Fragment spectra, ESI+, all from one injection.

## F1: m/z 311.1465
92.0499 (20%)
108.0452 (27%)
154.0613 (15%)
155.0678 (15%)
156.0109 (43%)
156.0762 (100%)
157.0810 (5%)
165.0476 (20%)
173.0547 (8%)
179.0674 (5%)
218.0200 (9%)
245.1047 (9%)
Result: Possibly a dimer of the ion at 156.0762. Fragments with one fitting formula: 108.0452 C6H6NO+, 92.0499 C6H6N+. No formula scored well. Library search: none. RT = 232 s

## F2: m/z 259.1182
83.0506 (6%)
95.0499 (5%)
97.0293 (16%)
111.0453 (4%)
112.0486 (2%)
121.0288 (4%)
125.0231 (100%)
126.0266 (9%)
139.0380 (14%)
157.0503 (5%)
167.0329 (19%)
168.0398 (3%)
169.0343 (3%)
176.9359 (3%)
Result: Ion C12H19O6+, likely [M+H]+ of C12H18O6; structure open. Confidence 0.85. RT = 252 s

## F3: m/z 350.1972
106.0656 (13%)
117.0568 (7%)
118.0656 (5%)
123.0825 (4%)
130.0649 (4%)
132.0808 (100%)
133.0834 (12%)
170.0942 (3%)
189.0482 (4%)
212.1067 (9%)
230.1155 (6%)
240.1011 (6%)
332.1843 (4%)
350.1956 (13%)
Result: Fragments with one fitting formula: 132.0808 C9H10N+, 118.0656 C8H8N+, 106.0656 C7H8N+. Ranked ion formulas (unconfirmed): C19H28NO5+ (score 0.88, explains 64%). If right, neutral C19H27NO5, [M+H]+. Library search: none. RT = 309 s

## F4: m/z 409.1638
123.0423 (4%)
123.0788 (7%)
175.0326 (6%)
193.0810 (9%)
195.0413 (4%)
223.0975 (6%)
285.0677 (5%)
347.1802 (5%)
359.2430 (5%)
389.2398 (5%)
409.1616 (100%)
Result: Tentative composition C22H26NaO6+. Another ion of the same compound would help confirm this. RT = 317 s

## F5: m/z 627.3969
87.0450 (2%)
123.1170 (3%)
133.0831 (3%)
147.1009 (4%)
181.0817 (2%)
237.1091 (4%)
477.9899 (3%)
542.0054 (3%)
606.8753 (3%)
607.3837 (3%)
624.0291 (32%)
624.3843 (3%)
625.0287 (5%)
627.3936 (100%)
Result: Fragments with one fitting formula: 123.1170 C9H15+, 87.0450 C4H7O2+. No formula scored well. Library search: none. RT = 422 s

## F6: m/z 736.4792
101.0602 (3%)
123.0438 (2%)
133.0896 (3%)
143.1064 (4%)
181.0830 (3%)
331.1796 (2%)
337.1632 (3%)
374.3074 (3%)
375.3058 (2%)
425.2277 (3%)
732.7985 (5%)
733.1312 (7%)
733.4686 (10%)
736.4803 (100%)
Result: Fragments with one fitting formula: 101.0602 C5H9O2+. No formula scored well. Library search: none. RT = 456 s

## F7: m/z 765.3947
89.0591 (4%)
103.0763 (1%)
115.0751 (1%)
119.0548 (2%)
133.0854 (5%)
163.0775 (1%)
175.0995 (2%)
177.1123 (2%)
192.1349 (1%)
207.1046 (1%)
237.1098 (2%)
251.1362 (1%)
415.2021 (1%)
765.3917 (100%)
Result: Fragments with one fitting formula: 103.0763 C5H11O2+, 89.0591 C4H9O2+. Possible markers: 89.0591 (polyethylene glycol unit). No formula scored well. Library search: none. RT = 460 s

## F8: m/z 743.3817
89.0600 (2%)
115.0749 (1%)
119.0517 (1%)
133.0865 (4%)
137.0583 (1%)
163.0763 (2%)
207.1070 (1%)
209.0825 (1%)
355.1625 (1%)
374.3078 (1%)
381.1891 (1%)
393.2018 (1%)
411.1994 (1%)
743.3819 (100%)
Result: Fragments with one fitting formula: 133.0865 C6H13O3+, 89.0600 C4H9O2+. Possible markers: 133.0865 (polyethylene glycol unit), 89.0600 (polyethylene glycol unit). No formula scored well. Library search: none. RT = 461 s

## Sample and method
Organism: Ceratotherium simum simum
Acquired on: maXis
Study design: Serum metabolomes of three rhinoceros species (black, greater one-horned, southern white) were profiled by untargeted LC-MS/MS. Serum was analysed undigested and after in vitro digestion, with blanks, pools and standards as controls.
Preparation in this study: Serum extracted with methanol; C18 reversed-phase UHPLC on Bruker maXis Q-TOF, positive mode LC-MS/MS.
Material: serum
Extract: methanol
Treatment: undigested
Dataset: SD Zoo - Rhino serum - 2020
Tags: Rhino, serum metabolome
MassIVE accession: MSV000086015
